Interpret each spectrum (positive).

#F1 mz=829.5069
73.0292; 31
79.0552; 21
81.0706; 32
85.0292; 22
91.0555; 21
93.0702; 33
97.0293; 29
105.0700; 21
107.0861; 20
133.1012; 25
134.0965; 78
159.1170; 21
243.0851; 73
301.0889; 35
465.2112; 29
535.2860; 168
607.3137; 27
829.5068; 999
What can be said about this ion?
Low-mass fragments fit 159.1170 C12H15+, 134.0965 C9H12N+, 133.1012 C10H13+, 107.0861 C8H11+, 105.0700 C8H9+, 93.0702 C7H9+. Energy setting: 27.5.

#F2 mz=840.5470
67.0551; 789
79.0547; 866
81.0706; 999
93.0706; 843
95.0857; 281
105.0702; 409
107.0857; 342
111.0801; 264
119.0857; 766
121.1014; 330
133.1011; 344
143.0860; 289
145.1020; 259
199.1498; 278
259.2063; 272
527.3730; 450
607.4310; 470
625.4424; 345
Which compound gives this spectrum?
Low-mass fragments fit 143.0860 C11H11+, 133.1011 C10H13+, 121.1014 C9H13+, 119.0857 C9H11+, 111.0801 C7H11O+, 107.0857 C8H11+, 105.0702 C8H9+, 95.0857 C7H11+, 79.0547 C6H7+. Energy setting: 27.5.

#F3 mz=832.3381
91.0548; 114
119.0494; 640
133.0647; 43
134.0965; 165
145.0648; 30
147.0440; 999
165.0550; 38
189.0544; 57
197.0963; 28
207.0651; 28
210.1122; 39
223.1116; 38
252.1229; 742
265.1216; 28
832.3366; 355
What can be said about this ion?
Low-mass fragments fit 134.0965 C9H12N+, 91.0548 C7H7+. Energy setting: 27.5.

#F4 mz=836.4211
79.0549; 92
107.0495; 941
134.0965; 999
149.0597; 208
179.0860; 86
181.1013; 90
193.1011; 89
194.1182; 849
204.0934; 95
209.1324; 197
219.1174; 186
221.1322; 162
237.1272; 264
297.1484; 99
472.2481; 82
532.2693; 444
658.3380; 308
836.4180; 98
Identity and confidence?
Low-mass fragments fit 134.0965 C9H12N+, 107.0495 C7H7O+. Energy setting: 27.5.

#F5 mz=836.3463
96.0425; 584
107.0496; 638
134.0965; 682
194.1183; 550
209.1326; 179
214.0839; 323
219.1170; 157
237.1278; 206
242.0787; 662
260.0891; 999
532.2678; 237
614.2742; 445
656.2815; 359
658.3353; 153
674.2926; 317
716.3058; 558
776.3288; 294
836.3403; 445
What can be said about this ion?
Ion formula probably C42H55NNaO15+. Energy setting: 27.5.
Structure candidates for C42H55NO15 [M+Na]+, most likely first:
  CC(=O)OC1=C(C)C(OC(C)=O)CC(OC(=O)C(O)C(c2ccccc2)N(C)C(C)=O)C(CO)=CC(OC(C)=O)C2CC(OC(C)=O)C(C)=C(C1OC(C)=O)C2(C)C (0.20)
  none of these (0.80)
Fragment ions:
  96.0425: C3H7NNaO+
  107.0496: C7H7O+
  134.0965: C9H12N+
  194.1183: C11H16NO2+
  209.1326: C16H17+
  214.0839: C11H13NNaO2+
  219.1170: C17H15+
  237.1278: C17H17O+
  242.0787: C12H13NNaO3+
  260.0891: C12H15NNaO4+
  532.2678: C30H39NNaO6+
  658.3353: C37H49NNaO8+
  674.2926: C36H45NNaO10+
  776.3288: C42H50NO13+ (H5NaO2 lost)
  836.3403: precursor

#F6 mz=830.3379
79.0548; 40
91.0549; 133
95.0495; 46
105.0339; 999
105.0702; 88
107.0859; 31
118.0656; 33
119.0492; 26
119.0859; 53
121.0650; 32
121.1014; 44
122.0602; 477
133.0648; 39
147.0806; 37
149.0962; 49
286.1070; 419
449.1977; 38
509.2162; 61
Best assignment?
Ion formula probably C45H52NO14+. Likely class: Prenol lipids. Energy setting: 27.5.
Fragment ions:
  79.0548: C6H7+
  91.0549: C7H7+
  95.0495: C6H7O+
  105.0339: C7H5O+
  105.0702: C8H9+
  119.0859: C9H11+
  121.1014: C9H13+
  149.0962: C10H13O+
  286.1070: C16H16NO4+
  509.2162: C29H33O8+

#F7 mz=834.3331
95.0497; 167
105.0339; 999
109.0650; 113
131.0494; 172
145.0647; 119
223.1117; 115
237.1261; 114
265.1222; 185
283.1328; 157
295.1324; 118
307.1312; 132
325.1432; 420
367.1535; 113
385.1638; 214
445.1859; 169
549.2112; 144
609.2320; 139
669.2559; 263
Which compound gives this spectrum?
[M+NH4]+ of C44H48O15; a weak lead is Taxacin, C=C1C(OC(=O)C=Cc2ccccc2)CC(OC(C)=O)C2(COC(=O)c3ccccc3)C(OC(C)=O)C(OC(C)=O)C3(O)C4(C)OCC3(C)C(CC4=O)C(OC(C)=O)C12 or something close to it. Energy setting: 27.5.
Structure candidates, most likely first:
  Taxacin, C=C1C(OC(=O)C=Cc2ccccc2)CC(OC(C)=O)C2(COC(=O)c3ccccc3)C(OC(C)=O)C(OC(C)=O)C3(O)C4(C)OCC3(C)C(CC4=O)C(OC(C)=O)C12 as [M+NH4]+ (0.21)
  CC(=O)OC12COC1CC(O)C1(C)c3oc(=O)oc3C3=C(C)C(OC(=O)C(O)C(NC(=O)OC(C)(C)C)c4ccccc4)CC(O)(C(OC(=O)c4ccccc4)C21)C3(C)C as [M+H]+ (0.03)
  none of these (0.76)
Fragment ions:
  95.0497: C6H7O+
  105.0339: C7H5O+
  109.0650: C7H9O+
  131.0494: C9H7O+
  145.0647: C10H9O+
  223.1117: C16H15O+
  265.1222: C18H17O2+
  283.1328: C18H19O3+
  295.1324: C19H19O3+
  325.1432: C20H21O4+
  367.1535: C22H23O5+
  385.1638: C22H25O6+
  445.1859: C24H29O8+
  549.2112: C31H33O9+
  609.2320: C33H37O11+
  669.2559: C35H41O13+

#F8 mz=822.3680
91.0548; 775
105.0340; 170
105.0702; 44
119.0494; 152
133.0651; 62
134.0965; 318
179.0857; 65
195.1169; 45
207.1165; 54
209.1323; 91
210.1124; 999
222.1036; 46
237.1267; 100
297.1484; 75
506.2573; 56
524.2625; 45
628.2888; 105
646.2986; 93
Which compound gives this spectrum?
Low-mass fragments fit 134.0965 C9H12N+, 91.0548 C7H7+. Possible markers: 91.0548 (benzyl or tropylium). Energy setting: 27.5.

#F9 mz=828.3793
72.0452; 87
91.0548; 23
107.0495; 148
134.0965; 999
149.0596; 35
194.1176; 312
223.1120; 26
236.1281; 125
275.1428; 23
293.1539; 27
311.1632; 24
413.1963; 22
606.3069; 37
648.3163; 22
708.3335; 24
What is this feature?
Low-mass fragments fit 134.0965 C9H12N+, 107.0495 C7H7O+. Energy setting: 27.5.

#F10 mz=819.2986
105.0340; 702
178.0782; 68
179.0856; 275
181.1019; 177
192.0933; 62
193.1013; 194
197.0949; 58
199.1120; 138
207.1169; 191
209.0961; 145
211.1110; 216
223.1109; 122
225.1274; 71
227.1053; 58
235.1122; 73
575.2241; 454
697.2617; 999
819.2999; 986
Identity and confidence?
Ion formula probably C45H48NaO13+. Energy setting: 27.5.
Fragment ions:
  105.0340: C7H5O+
  179.0856: C14H11+
  181.1019: C14H13+
  193.1013: C15H13+
  199.1120: C14H15O+
  207.1169: C16H15+
  209.0961: C15H13O+
  211.1110: C15H15O+
  225.1274: C16H17O+
  227.1053: C13H16NaO2+
  235.1122: C17H15O+
  575.2241: C31H36NaO9+
  697.2617: C38H42NaO11+
  819.2999: precursor

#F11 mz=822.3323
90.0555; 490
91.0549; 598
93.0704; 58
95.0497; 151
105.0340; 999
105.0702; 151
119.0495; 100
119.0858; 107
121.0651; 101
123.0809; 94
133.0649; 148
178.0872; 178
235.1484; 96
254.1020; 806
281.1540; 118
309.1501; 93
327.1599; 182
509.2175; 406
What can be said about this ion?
C43H52NO15+; most likely C43H51NO15 as [M+H]+. No structure assigned. Likely class: Prenol lipids. Energy setting: 27.5.
Structure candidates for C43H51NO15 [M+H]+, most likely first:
  CCOC(=O)NC(c1ccccc1)C(O)C(=O)OC1CC2(O)C(OC(=O)c3ccccc3)C3C4(OC(C)=O)COC4CC(O)C3(C)C(=O)C(OC(C)=O)C(=C1C)C2(C)C (0.20)
  CC(=O)OC12COC1CC(O)C1(C)C(=O)C(O)C3=C(C)C(OC(=O)C(O)C(c4ccccc4)N4C(=O)OC(C)(C)C4O)CC(O)(C(OC(=O)c4ccccc4)C21)C3(C)C (0.18)
  CC(=O)OC1C(=O)C2(C)C(O)CC3OCC3(OC(C)=O)C2C(OC(=O)c2ccccc2)C2(O)CC(OC(=O)C(O)C(NC(=O)C(C)O)c3ccccc3)C(C)=C1C2(C)C (in silico) (0.04)
  none of these (0.58)
Fragment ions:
  90.0555: C3H8NO2+
  91.0549: C7H7+
  93.0704: C7H9+
  95.0497: C6H7O+
  105.0340: C7H5O+
  105.0702: C8H9+
  119.0495: C8H7O+
  119.0858: C9H11+
  121.0651: C8H9O+
  123.0809: C8H11O+
  133.0649: C9H9O+
  178.0872: C10H12NO2+
  235.1484: C18H19+
  254.1020: C12H16NO5+
  281.1540: C19H21O2+
  327.1599: C20H23O4+
  509.2175: C29H33O8+

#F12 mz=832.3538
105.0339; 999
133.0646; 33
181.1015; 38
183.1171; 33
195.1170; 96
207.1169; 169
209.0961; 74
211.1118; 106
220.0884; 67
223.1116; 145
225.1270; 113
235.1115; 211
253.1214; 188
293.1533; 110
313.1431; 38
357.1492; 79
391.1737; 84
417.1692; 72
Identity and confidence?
Ion formula probably C45H54NO14+. Likely class: Prenol lipids. Energy setting: 27.5.
Fragment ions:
  105.0339: C7H5O+
  195.1170: C15H15+
  207.1169: C16H15+
  209.0961: C15H13O+
  211.1118: C15H15O+
  223.1116: C16H15O+
  225.1270: C16H17O+
  235.1115: C17H15O+
  293.1533: C20H21O2+
  357.1492: C24H21O3+
  417.1692: C26H25O5+

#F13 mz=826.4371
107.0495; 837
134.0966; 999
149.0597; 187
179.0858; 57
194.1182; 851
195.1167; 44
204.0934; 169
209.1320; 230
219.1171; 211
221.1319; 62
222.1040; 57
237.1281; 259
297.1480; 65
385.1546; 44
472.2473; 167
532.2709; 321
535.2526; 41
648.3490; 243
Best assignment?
Low-mass fragments fit 134.0966 C9H12N+, 107.0495 C7H7O+. Energy setting: 27.5.

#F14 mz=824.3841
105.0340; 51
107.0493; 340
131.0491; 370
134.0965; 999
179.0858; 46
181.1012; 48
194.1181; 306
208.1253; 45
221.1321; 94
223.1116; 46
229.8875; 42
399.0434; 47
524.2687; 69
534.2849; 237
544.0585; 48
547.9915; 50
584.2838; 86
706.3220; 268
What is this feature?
Low-mass fragments fit 134.0965 C9H12N+, 107.0493 C7H7O+. Energy setting: 27.5.

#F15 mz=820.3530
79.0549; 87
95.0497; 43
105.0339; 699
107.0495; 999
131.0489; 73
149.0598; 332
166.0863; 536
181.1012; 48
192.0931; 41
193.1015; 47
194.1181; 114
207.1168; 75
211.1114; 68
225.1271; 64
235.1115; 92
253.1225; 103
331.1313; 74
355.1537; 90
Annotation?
Low-mass fragments fit 166.0863 C9H12NO2+, 131.0489 C9H7O+, 107.0495 C7H7O+. Energy setting: 27.5.

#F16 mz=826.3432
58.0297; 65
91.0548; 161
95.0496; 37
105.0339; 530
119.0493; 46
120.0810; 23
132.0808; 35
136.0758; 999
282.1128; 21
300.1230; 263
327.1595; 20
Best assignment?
Low-mass fragments fit 136.0758 C8H10NO+, 91.0548 C7H7+. Possible markers: 136.0758 (tyrosine immonium), 91.0548 (benzyl or tropylium). Energy setting: 27.5.

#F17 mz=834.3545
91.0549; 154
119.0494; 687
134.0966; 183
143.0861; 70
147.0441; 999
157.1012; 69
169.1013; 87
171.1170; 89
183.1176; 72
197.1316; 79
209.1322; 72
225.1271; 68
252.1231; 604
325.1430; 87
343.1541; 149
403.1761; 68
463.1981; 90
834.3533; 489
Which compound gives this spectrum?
Ion formula probably C41H56NO17+. Energy setting: 27.5.
Fragment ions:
  91.0549: C7H7+
  119.0494: C8H7O+
  143.0861: C11H11+
  147.0441: C9H7O2+
  157.1012: C12H13+
  169.1013: C13H13+
  171.1170: C13H15+
  183.1176: C14H15+
  209.1322: C16H17+
  225.1271: C16H17O+
  252.1231: C13H18NO4+
  325.1430: C20H21O4+
  343.1541: C20H23O5+
  403.1761: C22H27O7+
  463.1981: C24H31O9+
  834.3533: precursor

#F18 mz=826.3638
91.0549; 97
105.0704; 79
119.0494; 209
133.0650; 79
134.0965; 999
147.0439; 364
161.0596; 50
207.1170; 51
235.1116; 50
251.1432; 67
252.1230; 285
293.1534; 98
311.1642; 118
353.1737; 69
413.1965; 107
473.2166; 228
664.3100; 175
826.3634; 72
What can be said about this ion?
Losses from the precursor: C6H10O5 to 664.3100. Low-mass fragments fit 134.0965 C9H12N+, 105.0704 C8H9+. Energy setting: 27.5.

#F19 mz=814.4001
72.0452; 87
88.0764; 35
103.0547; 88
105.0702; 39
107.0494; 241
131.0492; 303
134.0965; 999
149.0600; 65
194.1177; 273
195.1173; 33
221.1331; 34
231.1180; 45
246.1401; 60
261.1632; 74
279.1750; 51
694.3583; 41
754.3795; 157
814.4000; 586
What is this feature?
Losses from the precursor: C2H4O2 to 754.3795. Low-mass fragments fit 134.0965 C9H12N+, 107.0494 C7H7O+, 103.0547 C8H7+. Energy setting: 27.5.

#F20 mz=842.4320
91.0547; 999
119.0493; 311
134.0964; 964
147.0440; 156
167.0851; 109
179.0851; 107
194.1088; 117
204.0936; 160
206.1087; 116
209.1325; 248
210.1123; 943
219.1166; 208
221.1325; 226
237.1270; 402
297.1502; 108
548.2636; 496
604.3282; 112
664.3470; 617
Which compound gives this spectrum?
Low-mass fragments fit 134.0964 C9H12N+, 91.0547 C7H7+. Possible markers: 91.0547 (benzyl or tropylium). Energy setting: 27.5.

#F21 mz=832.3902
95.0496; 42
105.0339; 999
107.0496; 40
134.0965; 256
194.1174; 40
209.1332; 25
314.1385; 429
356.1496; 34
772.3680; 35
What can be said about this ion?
C46H58NO13+; most likely C46H57NO13 as [M+H]+. No structure assigned. Likely class: Prenol lipids. Energy setting: 27.5.
Fragment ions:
  95.0496: C6H7O+
  105.0339: C7H5O+
  107.0496: C7H7O+
  134.0965: C9H12N+
  194.1174: C11H16NO2+
  314.1385: C18H20NO4+

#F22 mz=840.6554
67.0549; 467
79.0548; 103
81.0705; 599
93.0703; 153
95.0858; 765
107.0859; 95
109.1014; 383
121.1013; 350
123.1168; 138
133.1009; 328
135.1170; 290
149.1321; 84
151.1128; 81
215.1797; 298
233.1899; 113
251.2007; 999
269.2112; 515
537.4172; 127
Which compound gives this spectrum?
Ion formula probably C48H90NO10+. Energy setting: 27.5.
Fragment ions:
  67.0549: C5H7+
  79.0548: C6H7+
  81.0705: C6H9+
  93.0703: C7H9+
  95.0858: C7H11+
  107.0859: C8H11+
  109.1014: C8H13+
  121.1013: C9H13+
  123.1168: C9H15+
  133.1009: C10H13+
  135.1170: C10H15+
  149.1321: C11H17+
  151.1128: C10H15O+
  215.1797: C16H23+
  233.1899: C16H25O+
  251.2007: C16H27O2+
  269.2112: C16H29O3+

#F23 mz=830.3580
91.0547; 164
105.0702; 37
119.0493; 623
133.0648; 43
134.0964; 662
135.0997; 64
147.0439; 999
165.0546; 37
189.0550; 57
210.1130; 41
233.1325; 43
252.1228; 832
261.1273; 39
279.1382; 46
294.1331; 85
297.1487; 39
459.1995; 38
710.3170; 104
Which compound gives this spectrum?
Low-mass fragments fit 134.0964 C9H12N+, 91.0547 C7H7+. Possible markers: 91.0547 (benzyl or tropylium). Energy setting: 27.5.

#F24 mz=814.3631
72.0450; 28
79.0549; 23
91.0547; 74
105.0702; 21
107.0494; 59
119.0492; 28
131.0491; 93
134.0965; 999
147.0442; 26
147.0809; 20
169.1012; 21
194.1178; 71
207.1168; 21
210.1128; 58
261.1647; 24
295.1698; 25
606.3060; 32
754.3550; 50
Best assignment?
Low-mass fragments fit 134.0965 C9H12N+, 107.0494 C7H7O+, 91.0547 C7H7+. Energy setting: 27.5.

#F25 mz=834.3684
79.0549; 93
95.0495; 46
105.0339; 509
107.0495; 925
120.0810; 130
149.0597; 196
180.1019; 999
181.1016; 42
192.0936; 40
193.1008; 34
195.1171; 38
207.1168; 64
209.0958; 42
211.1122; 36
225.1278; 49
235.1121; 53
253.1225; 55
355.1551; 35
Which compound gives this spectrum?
Low-mass fragments fit 120.0810 C8H10N+, 107.0495 C7H7O+. Energy setting: 27.5.

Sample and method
Study organism: Taxus wallichiana var. chinensis
Mass spectrometer: Q Exactive
Dataset: Reference metabolome of Taxus wallichiana var. chinensis, several tissues, redundant spectra removed
